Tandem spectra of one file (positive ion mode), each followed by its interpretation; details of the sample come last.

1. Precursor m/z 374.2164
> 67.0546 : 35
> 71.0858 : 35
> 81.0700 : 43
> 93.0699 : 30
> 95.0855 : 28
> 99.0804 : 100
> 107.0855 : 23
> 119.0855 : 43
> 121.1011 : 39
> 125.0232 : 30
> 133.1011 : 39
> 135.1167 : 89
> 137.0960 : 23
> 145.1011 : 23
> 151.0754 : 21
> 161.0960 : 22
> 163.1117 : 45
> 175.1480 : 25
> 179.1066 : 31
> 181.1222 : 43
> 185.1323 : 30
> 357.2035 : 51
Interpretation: Low-mass fragments fit 145.1011 C11H13+, 135.1167 C10H15+, 133.1011 C10H13+, 121.1011 C9H13+, 119.0855 C9H11+, 107.0855 C8H11+, 95.0855 C7H11+, 93.0699 C7H9+, 81.0700 C6H9+, 71.0858 C5H11+, 67.0546 C5H7+. RT = 252 s

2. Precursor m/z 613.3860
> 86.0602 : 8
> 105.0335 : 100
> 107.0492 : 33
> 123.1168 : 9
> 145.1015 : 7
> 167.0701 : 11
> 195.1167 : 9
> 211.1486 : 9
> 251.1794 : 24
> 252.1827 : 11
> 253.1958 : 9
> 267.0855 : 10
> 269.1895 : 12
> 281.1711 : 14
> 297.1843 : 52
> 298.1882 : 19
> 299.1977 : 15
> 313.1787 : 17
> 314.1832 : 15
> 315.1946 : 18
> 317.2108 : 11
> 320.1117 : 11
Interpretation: Low-mass fragments fit 145.1015 C11H13+, 123.1168 C9H15+, 86.0602 C4H8NO+. RT = 237 s

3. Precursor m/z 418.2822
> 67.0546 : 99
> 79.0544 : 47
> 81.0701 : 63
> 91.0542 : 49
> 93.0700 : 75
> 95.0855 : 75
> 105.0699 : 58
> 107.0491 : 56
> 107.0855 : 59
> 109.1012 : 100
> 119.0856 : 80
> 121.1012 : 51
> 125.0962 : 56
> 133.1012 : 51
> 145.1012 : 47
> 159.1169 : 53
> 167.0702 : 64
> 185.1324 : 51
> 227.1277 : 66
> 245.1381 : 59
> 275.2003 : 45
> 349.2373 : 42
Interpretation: Low-mass fragments fit 159.1169 C12H15+, 145.1012 C11H13+, 133.1012 C10H13+, 121.1012 C9H13+, 119.0856 C9H11+, 109.1012 C8H13+, 107.0855 C8H11+, 105.0699 C8H9+, 95.0855 C7H11+, 93.0700 C7H9+, 91.0542 C7H7+, 81.0701 C6H9+, 79.0544 C6H7+, 67.0546 C5H7+. Often a marker: 91.0542 (benzyl or tropylium); isomers are possible. Candidate ion formulas, none certain: C20H41N3O4P+ 0.09. RT = 251 s

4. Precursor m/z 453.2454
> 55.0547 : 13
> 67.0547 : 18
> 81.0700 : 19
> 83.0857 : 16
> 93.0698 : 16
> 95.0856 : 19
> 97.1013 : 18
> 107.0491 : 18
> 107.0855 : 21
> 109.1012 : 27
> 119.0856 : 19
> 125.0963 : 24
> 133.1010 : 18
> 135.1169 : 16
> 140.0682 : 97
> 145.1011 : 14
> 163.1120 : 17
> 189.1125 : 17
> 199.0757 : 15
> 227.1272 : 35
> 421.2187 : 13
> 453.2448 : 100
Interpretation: Mass differences fit CH4O to 421.2187. Low-mass fragments fit 163.1120 C11H15O+, 145.1011 C11H13+, 135.1169 C10H15+, 133.1010 C10H13+, 125.0963 C8H13O+, 119.0856 C9H11+, 109.1012 C8H13+, 107.0855 C8H11+, 97.1013 C7H13+, 95.0856 C7H11+, 93.0698 C7H9+, 83.0857 C6H11+, 81.0700 C6H9+, 67.0547 C5H7+, 55.0547 C4H7+. RT = 261 s

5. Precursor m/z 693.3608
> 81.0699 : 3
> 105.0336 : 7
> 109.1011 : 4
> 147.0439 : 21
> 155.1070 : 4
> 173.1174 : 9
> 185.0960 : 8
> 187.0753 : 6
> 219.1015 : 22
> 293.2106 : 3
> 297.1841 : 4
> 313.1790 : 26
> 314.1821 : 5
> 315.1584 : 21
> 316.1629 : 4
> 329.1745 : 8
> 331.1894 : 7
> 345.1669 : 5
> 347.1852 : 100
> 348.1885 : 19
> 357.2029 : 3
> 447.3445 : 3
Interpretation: Tentative composition C40H53O10+. Confidence 0.73. RT = 253 s.
Assigned peaks: 105.0336 C7H5O+; 147.0439 C9H7O2+; 155.1070 C9H15O2+; 173.1174 C9H17O3+; 185.0960 C13H13O+; 187.0753 C12H11O2+; 219.1015 C13H15O3+; 313.1790 C20H25O3+; 315.1584 C19H23O4+; 329.1745 C20H25O4+; 331.1894 C20H27O4+; 347.1852 C20H27O5+

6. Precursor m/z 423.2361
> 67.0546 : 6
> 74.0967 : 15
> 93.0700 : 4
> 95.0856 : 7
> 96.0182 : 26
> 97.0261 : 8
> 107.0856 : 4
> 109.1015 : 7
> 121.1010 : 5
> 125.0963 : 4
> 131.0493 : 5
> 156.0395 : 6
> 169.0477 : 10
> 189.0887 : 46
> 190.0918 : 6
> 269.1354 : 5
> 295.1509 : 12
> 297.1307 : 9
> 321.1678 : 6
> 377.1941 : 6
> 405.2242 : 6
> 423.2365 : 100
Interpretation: Tentative composition C21H36NaO7+. Confidence 0.63. RT = 251 s.
Assigned peaks: 67.0546 C5H7+; 93.0700 C7H9+; 95.0856 C7H11+; 97.0261 C3H6NaO2+; 107.0856 C8H11+; 109.1015 C8H13+; 121.1010 C9H13+; 125.0963 C8H13O+; 131.0493 C9H7O+; 169.0477 C6H10NaO4+; 189.0887 C10H14NaO2+; 269.1354 C12H22NaO5+; 295.1509 C14H24NaO5+; 297.1307 C13H22NaO6+; 377.1941 C19H30NaO6+ (C2H6O lost); 405.2242 C21H34NaO6+ (H2O lost); 423.2365 precursor

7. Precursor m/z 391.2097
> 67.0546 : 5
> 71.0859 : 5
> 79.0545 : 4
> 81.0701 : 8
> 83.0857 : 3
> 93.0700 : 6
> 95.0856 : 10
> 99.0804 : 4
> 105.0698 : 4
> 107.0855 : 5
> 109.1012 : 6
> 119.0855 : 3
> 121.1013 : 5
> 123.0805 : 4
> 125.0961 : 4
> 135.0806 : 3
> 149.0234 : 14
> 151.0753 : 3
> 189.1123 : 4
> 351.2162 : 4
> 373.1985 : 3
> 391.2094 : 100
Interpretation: Tentative composition C22H31O6+. Confidence 0.57. RT = 242 s.
Assigned peaks: 67.0546 C5H7+; 71.0859 C5H11+; 79.0545 C6H7+; 81.0701 C6H9+; 83.0857 C6H11+; 93.0700 C7H9+; 95.0856 C7H11+; 99.0804 C6H11O+; 105.0698 C8H9+; 107.0855 C8H11+; 109.1012 C8H13+; 119.0855 C9H11+; 121.1013 C9H13+; 123.0805 C8H11O+; 125.0961 C8H13O+; 135.0806 C9H11O+; 149.0234 C8H5O3+; 151.0753 C9H11O2+; 189.1123 C9H17O4+; 391.2094 precursor

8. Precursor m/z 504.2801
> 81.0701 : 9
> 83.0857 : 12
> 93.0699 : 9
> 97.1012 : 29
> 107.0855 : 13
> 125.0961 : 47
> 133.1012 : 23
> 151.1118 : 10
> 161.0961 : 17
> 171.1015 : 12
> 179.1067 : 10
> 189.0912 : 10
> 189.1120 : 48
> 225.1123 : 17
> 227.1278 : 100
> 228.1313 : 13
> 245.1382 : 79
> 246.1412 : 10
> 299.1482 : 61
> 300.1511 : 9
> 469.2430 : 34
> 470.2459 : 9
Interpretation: Mass differences fit H2O + NH3 to 469.2430. Candidate ion formulas, none certain: C24H42NO10+ 0.64. Top candidate: [M+NH4]+ of C24H38O10. Assuming C24H42NO10+: fragment formulas: 469.2430 C24H37O9+, 299.1482 C15H23O6+, 245.1382 C12H21O5+, 227.1278 C12H19O4+, 225.1123 C12H17O4+, 189.1120 C9H17O4+, 189.0912 C12H13O2+, 179.1067 C11H15O2+, 171.1015 C9H15O3+, 161.0961 C11H13O+, 151.1118 C10H15O+, 133.1012 C10H13+, 125.0961 C8H13O+, 107.0855 C8H11+, 97.1012 C7H13+, 93.0699 C7H9+, 83.0857 C6H11+, 81.0701 C6H9+. RT = 249 s

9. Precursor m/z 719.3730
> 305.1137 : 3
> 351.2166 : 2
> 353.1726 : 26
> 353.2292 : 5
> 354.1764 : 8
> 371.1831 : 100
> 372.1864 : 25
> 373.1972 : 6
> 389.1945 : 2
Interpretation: Tentative composition C40H56NaO10+. Class: Prenol lipids. Confidence 0.88. RT = 253 s.
Assigned peaks: 353.2292 C18H34NaO5+

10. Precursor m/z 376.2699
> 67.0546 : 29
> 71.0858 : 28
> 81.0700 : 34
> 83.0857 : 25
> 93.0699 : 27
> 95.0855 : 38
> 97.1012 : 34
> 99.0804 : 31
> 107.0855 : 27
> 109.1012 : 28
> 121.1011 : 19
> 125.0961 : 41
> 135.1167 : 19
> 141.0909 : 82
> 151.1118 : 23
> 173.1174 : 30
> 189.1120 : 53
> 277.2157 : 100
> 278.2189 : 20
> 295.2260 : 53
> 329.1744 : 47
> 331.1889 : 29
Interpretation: Likely formula C19H34O6 ([M+NH4]+, ion C19H38NO6+). Confidence 0.71. RT = 255 s.
Assigned peaks: 67.0546 C5H7+; 71.0858 C5H11+; 81.0700 C6H9+; 83.0857 C6H11+; 93.0699 C7H9+; 95.0855 C7H11+; 97.1012 C7H13+; 99.0804 C6H11O+; 107.0855 C8H11+; 109.1012 C8H13+; 121.1011 C9H13+; 125.0961 C8H13O+; 135.1167 C10H15+; 141.0909 C8H13O2+; 151.1118 C10H15O+; 173.1174 C9H17O3+; 189.1120 C9H17O4+; 277.2157 C18H29O2+ (CH9NO4 lost); 295.2260 C18H31O3+ (CH7NO3 lost)

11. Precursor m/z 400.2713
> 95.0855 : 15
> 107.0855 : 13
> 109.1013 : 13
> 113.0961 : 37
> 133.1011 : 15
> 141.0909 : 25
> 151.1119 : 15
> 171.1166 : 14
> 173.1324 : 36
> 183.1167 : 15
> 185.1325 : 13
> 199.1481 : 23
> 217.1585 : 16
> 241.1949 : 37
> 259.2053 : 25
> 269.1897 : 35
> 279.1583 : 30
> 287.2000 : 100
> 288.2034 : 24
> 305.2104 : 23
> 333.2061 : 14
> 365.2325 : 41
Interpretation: Tentative composition C21H38NO6+. This ion alone may not settle the call. Confidence 0.59. RT = 245 s.
Assigned peaks: 95.0855 C7H11+; 107.0855 C8H11+; 109.1013 C8H13+; 113.0961 C7H13O+; 133.1011 C10H13+; 141.0909 C8H13O2+; 151.1119 C10H15O+; 171.1166 C13H15+; 173.1324 C13H17+; 183.1167 C14H15+; 185.1325 C14H17+; 199.1481 C15H19+; 217.1585 C15H21O+; 241.1949 C18H25+; 259.2053 C18H27O+; 269.1897 C19H25O+; 287.2000 C19H27O2+; 305.2104 C19H29O3+ (C2H9NO3 lost); 333.2061 C20H29O4+ (CH9NO2 lost); 365.2325 C21H33O5+ (H2O + NH3 lost)

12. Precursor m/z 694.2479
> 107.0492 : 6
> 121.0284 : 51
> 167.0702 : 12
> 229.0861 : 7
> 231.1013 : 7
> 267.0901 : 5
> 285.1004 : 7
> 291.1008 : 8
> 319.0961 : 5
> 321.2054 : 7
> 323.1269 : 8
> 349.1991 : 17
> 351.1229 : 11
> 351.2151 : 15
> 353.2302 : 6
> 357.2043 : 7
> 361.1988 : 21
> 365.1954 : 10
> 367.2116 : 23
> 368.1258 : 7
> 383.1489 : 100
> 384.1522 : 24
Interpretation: Likely formula C36H36O13 ([M+NH4]+, ion C36H40NO13+). Confidence 0.88. RT = 244 s.
Assigned peaks: 107.0492 C7H7O+; 121.0284 C7H5O2+; 167.0702 C9H11O3+; 229.0861 C14H13O3+; 231.1013 C14H15O3+; 291.1008 C19H15O3+; 319.0961 C20H15O4+; 321.2054 C19H29O4+; 323.1269 C20H19O4+; 349.1991 C20H29O5+; 351.1229 C21H19O5+; 351.2151 C20H31O5+; 357.2043 C22H29O4+; 361.1988 C21H29O5+; 365.1954 C20H29O6+; 367.2116 C20H31O6+; 383.1489 C22H23O6+

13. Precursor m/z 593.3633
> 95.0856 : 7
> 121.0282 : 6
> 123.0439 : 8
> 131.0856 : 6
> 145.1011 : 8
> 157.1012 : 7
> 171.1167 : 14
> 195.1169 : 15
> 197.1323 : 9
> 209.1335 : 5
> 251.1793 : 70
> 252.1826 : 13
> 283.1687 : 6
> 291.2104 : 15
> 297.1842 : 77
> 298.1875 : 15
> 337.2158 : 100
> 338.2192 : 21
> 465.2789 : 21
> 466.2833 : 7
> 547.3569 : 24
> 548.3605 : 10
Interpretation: Possibly a dimer of the ion at 297.1842. Mass differences fit CH2O2 to 547.3569. Low-mass fragments fit 171.1167 C13H15+, 157.1012 C12H13+, 145.1011 C11H13+, 131.0856 C10H11+, 95.0856 C7H11+. RT = 238 s

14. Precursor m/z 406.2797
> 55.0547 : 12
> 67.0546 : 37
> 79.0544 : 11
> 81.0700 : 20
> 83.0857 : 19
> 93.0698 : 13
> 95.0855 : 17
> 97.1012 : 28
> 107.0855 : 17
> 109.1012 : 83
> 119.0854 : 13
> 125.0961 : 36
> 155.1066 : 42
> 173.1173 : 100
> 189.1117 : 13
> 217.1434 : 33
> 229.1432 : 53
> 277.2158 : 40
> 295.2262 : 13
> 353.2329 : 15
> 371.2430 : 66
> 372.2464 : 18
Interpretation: Tentative composition C20H40NO7+. This ion alone may not settle the call. Confidence 0.65. RT = 247 s.
Assigned peaks: 55.0547 C4H7+; 67.0546 C5H7+; 79.0544 C6H7+; 81.0700 C6H9+; 83.0857 C6H11+; 93.0698 C7H9+; 95.0855 C7H11+; 97.1012 C7H13+; 107.0855 C8H11+; 109.1012 C8H13+; 119.0854 C9H11+; 125.0961 C8H13O+; 155.1066 C9H15O2+; 173.1173 C9H17O3+; 189.1117 C9H17O4+; 217.1434 C11H21O4+; 229.1432 C12H21O4+; 277.2158 C18H29O2+; 295.2262 C18H31O3+; 353.2329 C20H33O5+ (2 H2O + NH3 lost); 371.2430 C20H35O6+ (H2O + NH3 lost)

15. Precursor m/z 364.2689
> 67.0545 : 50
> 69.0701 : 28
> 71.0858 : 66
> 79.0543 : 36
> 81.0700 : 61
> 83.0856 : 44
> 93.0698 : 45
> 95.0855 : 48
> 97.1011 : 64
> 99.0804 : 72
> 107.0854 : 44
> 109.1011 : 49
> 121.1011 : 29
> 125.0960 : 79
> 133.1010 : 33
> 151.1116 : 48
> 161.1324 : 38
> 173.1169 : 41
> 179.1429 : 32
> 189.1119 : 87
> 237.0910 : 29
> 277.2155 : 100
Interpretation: Likely formula C18H34O6 ([M+NH4]+, ion C18H38NO6+). Confidence 0.92. RT = 239 s.
Assigned peaks: 67.0545 C5H7+; 69.0701 C5H9+; 71.0858 C5H11+; 79.0543 C6H7+; 81.0700 C6H9+; 83.0856 C6H11+; 93.0698 C7H9+; 95.0855 C7H11+; 97.1011 C7H13+; 99.0804 C6H11O+; 107.0854 C8H11+; 109.1011 C8H13+; 121.1011 C9H13+; 125.0960 C8H13O+; 133.1010 C10H13+; 151.1116 C10H15O+; 161.1324 C12H17+; 173.1169 C9H17O3+; 179.1429 C12H19O+; 189.1119 C9H17O4+

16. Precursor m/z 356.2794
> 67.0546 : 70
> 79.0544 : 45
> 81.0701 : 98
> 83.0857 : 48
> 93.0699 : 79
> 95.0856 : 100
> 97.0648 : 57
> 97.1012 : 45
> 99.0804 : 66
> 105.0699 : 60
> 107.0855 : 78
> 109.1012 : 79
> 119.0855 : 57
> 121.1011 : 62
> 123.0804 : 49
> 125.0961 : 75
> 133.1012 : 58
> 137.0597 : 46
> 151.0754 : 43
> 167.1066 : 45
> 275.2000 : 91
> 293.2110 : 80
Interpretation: Tentative composition C20H38NO4+. Confidence 0.85. RT = 260 s.
Assigned peaks: 67.0546 C5H7+; 79.0544 C6H7+; 81.0701 C6H9+; 83.0857 C6H11+; 93.0699 C7H9+; 95.0856 C7H11+; 97.0648 C6H9O+; 97.1012 C7H13+; 99.0804 C6H11O+; 105.0699 C8H9+; 107.0855 C8H11+; 109.1012 C8H13+; 119.0855 C9H11+; 121.1011 C9H13+; 123.0804 C8H11O+; 125.0961 C8H13O+; 133.1012 C10H13+; 137.0597 C8H9O2+; 151.0754 C9H11O2+; 167.1066 C10H15O2+; 275.2000 C18H27O2+ (C2H11NO2 lost); 293.2110 C18H29O3+ (C2H9NO lost)

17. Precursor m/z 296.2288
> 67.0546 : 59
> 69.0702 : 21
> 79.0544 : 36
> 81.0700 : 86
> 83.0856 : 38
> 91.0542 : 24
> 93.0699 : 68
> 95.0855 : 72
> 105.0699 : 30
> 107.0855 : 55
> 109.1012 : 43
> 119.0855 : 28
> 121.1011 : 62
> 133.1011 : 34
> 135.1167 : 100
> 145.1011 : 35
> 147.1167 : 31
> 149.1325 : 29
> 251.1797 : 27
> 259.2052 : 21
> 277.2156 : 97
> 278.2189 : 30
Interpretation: Tentative composition C18H31O3+. What was isolated is the M+1 isotope of that ion. Confidence 0.60. RT = 245 s

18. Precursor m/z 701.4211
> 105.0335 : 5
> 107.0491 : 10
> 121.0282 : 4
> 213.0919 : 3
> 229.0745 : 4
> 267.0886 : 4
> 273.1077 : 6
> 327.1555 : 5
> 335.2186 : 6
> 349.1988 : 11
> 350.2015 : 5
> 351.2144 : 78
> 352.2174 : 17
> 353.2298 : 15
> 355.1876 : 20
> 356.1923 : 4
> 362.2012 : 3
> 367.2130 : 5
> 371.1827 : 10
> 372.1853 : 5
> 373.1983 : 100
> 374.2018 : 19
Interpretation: Possibly a dimer of the ion at 351.2144. Candidate ion formulas, none certain: C42H55F2N4O3+ 0.25. RT = 246 s

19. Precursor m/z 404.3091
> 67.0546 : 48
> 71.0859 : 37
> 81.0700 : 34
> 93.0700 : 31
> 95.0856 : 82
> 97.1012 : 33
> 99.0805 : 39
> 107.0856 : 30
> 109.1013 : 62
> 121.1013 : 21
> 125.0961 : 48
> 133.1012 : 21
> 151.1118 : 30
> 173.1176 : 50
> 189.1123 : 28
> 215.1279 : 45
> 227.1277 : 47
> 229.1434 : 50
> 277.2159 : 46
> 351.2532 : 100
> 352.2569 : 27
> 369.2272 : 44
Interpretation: Low-mass fragments fit 173.1176 C9H17O3+, 133.1012 C10H13+, 121.1013 C9H13+, 109.1013 C8H13+, 107.0856 C8H11+, 97.1012 C7H13+, 95.0856 C7H11+, 93.0700 C7H9+, 81.0700 C6H9+, 71.0859 C5H11+, 67.0546 C5H7+. RT = 260 s

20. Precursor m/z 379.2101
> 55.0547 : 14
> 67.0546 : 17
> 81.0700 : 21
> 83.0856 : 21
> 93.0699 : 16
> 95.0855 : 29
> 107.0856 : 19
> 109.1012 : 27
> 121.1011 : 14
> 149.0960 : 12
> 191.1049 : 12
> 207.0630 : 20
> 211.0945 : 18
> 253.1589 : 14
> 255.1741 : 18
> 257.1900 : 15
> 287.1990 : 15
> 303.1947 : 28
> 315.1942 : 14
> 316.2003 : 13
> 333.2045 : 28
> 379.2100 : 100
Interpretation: Tentative composition C21H31O6+. Confidence 0.79. RT = 242 s.
Assigned peaks: 55.0547 C4H7+; 67.0546 C5H7+; 81.0700 C6H9+; 83.0856 C6H11+; 93.0699 C7H9+; 95.0855 C7H11+; 107.0856 C8H11+; 109.1012 C8H13+; 121.1011 C9H13+; 149.0960 C10H13O+; 253.1589 C18H21O+; 255.1741 C18H23O+; 257.1900 C18H25O+; 287.1990 C19H27O2+ (C2H4O4 lost); 303.1947 C19H27O3+ (C2H4O3 lost); 315.1942 C20H27O3+ (CH2O2 + H2O lost); 333.2045 C20H29O4+ (CH2O2 lost); 379.2100 precursor

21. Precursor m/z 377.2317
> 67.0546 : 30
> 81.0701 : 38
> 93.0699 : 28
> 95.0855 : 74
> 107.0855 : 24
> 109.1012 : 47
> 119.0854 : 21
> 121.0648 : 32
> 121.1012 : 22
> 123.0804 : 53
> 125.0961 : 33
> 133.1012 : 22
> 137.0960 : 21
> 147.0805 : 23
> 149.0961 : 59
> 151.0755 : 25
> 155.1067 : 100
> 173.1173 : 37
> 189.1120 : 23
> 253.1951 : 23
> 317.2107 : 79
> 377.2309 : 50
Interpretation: Tentative composition C22H33O5+. Confidence 0.75. RT = 248 s.
Assigned peaks: 67.0546 C5H7+; 81.0701 C6H9+; 93.0699 C7H9+; 95.0855 C7H11+; 107.0855 C8H11+; 109.1012 C8H13+; 119.0854 C9H11+; 121.0648 C8H9O+; 121.1012 C9H13+; 123.0804 C8H11O+; 125.0961 C8H13O+; 133.1012 C10H13+; 137.0960 C9H13O+; 147.0805 C10H11O+; 149.0961 C10H13O+; 151.0755 C9H11O2+; 155.1067 C9H15O2+; 173.1173 C9H17O3+; 189.1120 C9H17O4+; 253.1951 C19H25+; 317.2107 C20H29O3+ (C2H4O2 lost); 377.2309 precursor

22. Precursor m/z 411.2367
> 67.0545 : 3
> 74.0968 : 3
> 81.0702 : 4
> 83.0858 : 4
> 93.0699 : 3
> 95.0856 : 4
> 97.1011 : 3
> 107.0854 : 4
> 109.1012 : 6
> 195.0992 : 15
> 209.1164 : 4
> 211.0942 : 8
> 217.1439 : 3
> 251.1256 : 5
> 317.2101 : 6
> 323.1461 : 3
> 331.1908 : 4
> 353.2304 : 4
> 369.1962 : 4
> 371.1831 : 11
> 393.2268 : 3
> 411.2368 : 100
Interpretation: Likely formula C20H36O7 ([M+Na]+, ion C20H36NaO7+). This scan alone may not settle the call. Confidence 0.85. RT = 242 s.
Assigned peaks: 67.0545 C5H7+; 81.0702 C6H9+; 83.0858 C6H11+; 93.0699 C7H9+; 95.0856 C7H11+; 97.1011 C7H13+; 107.0854 C8H11+; 109.1012 C8H13+; 195.0992 C9H16NaO3+; 209.1164 C12H17O3+; 211.0942 C9H16NaO4+; 217.1439 C11H21O4+; 251.1256 C12H20NaO4+; 323.1461 C15H24NaO6+ (C5H12O lost); 393.2268 C20H34NaO6+ (H2O lost); 411.2368 precursor

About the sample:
Sample origin: Mus musculus
Acquired on: Q Exactive
Study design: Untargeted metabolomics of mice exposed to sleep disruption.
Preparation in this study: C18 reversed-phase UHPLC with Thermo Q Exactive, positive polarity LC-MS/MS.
Strain: C57BL/6N
Method: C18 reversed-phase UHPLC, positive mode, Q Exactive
Treatment: sleep disruption (group not specified)
Project: ONR MouseStudy
Keywords: Sleep disruption
